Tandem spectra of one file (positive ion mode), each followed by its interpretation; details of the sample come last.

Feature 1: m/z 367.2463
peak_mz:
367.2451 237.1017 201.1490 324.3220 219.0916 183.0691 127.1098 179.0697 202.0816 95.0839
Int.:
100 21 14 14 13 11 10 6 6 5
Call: Ion formula C19H36NaO5+; adduct and structure open. This ion alone may not settle the call. Retention 8.3 min.

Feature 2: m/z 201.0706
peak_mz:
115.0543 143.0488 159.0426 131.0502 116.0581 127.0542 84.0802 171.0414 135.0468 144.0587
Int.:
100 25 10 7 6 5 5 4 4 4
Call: Candidate ion formulas, none certain: C16H9+, score 0.16. Retention 6.2 min.

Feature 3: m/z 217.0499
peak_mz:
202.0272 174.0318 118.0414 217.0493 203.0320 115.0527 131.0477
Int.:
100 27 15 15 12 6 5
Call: Ion formula probably C12H9O4+. The call may need more than this one scan. Retention 5.3 min.

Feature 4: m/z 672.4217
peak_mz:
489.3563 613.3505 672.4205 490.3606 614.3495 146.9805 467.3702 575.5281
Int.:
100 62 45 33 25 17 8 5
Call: [M+Na]+ of PC 25:1;O, C33H64NO9P. Retention 8.0 min.

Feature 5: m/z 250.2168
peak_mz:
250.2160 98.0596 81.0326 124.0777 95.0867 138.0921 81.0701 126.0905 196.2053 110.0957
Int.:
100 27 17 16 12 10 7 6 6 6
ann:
[C16H28NO+ precursor] [C5H8NO+] [C5H5O+] - - [C8H12NO+] [C6H9+] [C7H12NO+] [C13H26N+ (loss of C3H2O)] [C7H12N+]
Call: A weak lead: FA 12:2 amide of pyrrolidine, C16H27NO, [M+H]+. (p = 0.67). Retention 7.5 min.

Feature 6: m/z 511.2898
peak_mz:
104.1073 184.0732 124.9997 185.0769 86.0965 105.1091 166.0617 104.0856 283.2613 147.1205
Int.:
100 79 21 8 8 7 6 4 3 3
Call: Fragments with one fitting formula: 104.1073 C5H14NO+, 86.0965 C5H12N+. Possible markers: 104.1073 (choline). Retention 7.8 min.

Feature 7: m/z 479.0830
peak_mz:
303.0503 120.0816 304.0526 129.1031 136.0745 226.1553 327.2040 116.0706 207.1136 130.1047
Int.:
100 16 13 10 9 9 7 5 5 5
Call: Mass differences fit C6H8O6 to 303.0503. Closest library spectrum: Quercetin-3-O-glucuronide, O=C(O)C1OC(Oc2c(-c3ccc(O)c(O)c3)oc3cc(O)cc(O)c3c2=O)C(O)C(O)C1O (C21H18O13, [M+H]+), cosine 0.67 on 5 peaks; too weak to name it. Retention 4.0 min.

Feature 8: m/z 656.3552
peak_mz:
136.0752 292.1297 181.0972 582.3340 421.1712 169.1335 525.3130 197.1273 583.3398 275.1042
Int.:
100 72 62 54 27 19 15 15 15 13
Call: Fragments with one fitting formula: 169.1335 C9H17N2O+, 136.0752 C8H10NO+. Possible markers: 136.0752 (tyrosine immonium). Retention 3.9 min.

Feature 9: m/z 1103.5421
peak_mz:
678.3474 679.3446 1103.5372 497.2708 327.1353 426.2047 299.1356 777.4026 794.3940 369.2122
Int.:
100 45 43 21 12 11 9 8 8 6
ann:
- - [C54H75N10O15+ precursor] - [C19H15N6+] - - - - -
Call: Ion formula probably C54H75N10O15+. (p = 0.66). Retention 4.2 min.

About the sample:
Source given for the study: food metagenome
Acquired on: maXis
Preparation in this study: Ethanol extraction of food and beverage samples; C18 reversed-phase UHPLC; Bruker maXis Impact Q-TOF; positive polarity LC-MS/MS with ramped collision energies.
Material: food and beverage
Method: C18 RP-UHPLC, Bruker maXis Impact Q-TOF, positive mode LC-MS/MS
Extract: ethanol
Project: Global Foodomics dataset 3500
MassIVE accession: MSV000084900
